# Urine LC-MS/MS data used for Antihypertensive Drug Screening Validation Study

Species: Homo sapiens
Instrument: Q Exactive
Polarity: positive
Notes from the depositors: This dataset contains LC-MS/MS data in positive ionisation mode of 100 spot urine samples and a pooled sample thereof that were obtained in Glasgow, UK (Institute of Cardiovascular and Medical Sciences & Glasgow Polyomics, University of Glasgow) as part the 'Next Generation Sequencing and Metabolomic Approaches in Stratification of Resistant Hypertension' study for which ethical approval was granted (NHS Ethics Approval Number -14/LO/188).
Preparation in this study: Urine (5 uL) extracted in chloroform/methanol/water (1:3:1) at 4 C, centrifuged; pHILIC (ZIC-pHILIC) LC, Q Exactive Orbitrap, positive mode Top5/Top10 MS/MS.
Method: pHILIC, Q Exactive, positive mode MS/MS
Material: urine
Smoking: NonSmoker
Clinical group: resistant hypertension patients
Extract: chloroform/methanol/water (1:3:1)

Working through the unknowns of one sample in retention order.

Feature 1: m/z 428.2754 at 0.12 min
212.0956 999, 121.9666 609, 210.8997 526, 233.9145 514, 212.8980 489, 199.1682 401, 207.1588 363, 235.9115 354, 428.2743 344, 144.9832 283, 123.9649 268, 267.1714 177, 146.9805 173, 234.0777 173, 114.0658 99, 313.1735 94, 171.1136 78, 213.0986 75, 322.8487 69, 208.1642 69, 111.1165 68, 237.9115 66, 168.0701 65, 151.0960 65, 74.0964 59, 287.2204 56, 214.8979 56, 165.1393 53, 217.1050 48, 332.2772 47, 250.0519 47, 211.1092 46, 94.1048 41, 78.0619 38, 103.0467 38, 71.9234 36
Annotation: Small ions: 111.1165 C8H15+, 74.0964 C4H12N+.

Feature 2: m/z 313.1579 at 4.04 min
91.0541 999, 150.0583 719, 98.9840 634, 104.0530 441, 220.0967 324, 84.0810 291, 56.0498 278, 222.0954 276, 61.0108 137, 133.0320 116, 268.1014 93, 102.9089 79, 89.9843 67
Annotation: Small ions: 91.0541 C7H7+, 84.0810 C5H10N+, 56.0498 C3H6N+.

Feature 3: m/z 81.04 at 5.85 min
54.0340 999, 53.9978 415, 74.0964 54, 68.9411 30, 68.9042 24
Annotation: No annotation.

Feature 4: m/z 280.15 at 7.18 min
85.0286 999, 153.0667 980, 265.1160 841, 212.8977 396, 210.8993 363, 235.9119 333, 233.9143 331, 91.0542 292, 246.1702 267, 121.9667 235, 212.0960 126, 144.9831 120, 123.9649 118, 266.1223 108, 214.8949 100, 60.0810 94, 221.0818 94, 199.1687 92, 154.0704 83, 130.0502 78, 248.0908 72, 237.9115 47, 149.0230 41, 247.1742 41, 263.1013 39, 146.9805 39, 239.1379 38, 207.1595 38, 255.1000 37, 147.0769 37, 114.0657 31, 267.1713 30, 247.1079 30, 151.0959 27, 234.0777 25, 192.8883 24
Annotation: Small ions: 130.0502 C5H8NO3+, 85.0286 C4H5O2+, 60.0810 C3H10N+.

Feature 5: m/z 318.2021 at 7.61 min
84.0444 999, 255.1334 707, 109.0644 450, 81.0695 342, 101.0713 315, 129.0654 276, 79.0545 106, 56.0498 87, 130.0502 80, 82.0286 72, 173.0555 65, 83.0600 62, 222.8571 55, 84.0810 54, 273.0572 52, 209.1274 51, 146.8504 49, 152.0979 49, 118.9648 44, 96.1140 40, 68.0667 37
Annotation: Small ions: 173.0555 C6H9N2O4+, 130.0502 C5H8NO3+, 129.0654 C5H9N2O2+, 101.0713 C4H9N2O+, 84.0810 C5H10N+, 84.0444 C4H6NO+, 83.0600 C4H7N2+, 82.0286 C4H4NO+, 81.0695 C6H9+, 79.0545 C6H7+, 56.0498 C3H6N+.

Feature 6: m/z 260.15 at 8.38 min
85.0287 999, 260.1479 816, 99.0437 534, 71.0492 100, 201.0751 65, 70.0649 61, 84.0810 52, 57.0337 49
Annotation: Small ions: 99.0437 C5H7O2+, 85.0287 C4H5O2+, 84.0810 C5H10N+, 71.0492 C4H7O+, 70.0649 C4H8N+.

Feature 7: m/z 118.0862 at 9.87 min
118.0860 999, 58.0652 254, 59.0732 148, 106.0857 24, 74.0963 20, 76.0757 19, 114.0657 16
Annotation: Small ions: 76.0757 C3H10NO+, 74.0963 C4H12N+, 58.0652 C3H8N+.

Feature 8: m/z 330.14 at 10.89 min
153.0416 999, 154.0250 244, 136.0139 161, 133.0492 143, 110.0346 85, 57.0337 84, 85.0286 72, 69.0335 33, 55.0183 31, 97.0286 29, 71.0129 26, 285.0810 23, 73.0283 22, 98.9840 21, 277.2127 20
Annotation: Small ions: 110.0346 C4H4N3O+, 85.0286 C4H5O2+, 57.0337 C3H5O+.

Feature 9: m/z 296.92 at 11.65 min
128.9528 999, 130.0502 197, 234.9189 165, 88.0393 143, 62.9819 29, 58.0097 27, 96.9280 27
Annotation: Small ions: 88.0393 C3H6NO2+.

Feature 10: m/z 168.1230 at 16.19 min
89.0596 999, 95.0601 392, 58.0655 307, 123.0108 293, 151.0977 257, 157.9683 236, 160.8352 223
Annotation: Small ions: 151.0977 C7H11N4+, 95.0601 C5H7N2+.
